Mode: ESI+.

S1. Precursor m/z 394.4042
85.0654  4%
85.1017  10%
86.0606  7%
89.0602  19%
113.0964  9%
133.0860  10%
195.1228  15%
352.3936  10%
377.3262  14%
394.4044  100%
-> Mass differences fit C2H2O to 352.3936. By mass alone: 133.0860 C6H13O3+, 113.0964 C7H13O+, 89.0602 C4H9O2+, 86.0606 C4H8NO+, 85.1017 C6H13+, 85.0654 C5H9O+. Often a marker: 133.0860 (polyethylene glycol unit), 89.0602 (polyethylene glycol unit); isomers are possible. It comes off at 10.9 min.

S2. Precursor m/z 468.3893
85.1018  17% = C6H13+
89.0603  100%
97.1017  3%
117.0913  4%
133.0861  52%
177.1122  17%
257.2474  9% = C16H33O2+
283.1752  15% = C12H27O7+
301.2740  4%
451.3631  26% = C24H51O7+ (loss of NH3)
-> Likely formula C24H50O7 ([M+NH4]+, ion C24H54NO7+). Likely class: Organooxygen compounds. It comes off at 10.9 min.
Ranked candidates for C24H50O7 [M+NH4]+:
Hexaethylene glycol monododecyl ether, CCCCCCCCCCCCOCCOCCOCCOCCOCCOCCO 0.38
CCCCCCCCCCC(C)OCCOCCOCCOCCOCCOCCO (in silico) 0.05
other 0.57

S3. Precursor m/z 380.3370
85.1017  16% = C6H13+
89.0602  100%
107.0706  6% = C4H11O3+
133.0860  43%
151.0965  6% = C6H15O4+
177.1121  11%
195.1227  39% = C8H19O5+
251.0465  5%
257.2475  4%
363.3105  49% = C20H43O5+ (loss of NH3)
-> Likely 3,6,9,12-Tetraoxatetracosan-1-ol, CCCCCCCCCCCCOCCOCCOCCOCCO or a close isomer (C20H42O5, [M+NH4]+). Likely class: Organooxygen compounds. It comes off at 10.9 min.
Ranked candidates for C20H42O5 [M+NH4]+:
3,6,9,12-Tetraoxatetracosan-1-ol, CCCCCCCCCCCCOCCOCCOCCOCCO 0.83
2-[2-[2-[2-(3-methylundecoxy)ethoxy]ethoxy]ethoxy]ethanol, CCCCCCCCC(C)CCOCCOCCOCCOCCO 0.06
other 0.11

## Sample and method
Organism: Pseudo-nitzschia delicatissima
Acquired on: Q Exactive
Material: cell extract
Method: Q Exactive, positive mode, top5 DDA
Extract: 20% methanol
Study: Pseudonitzschia Cell Extracts 191228
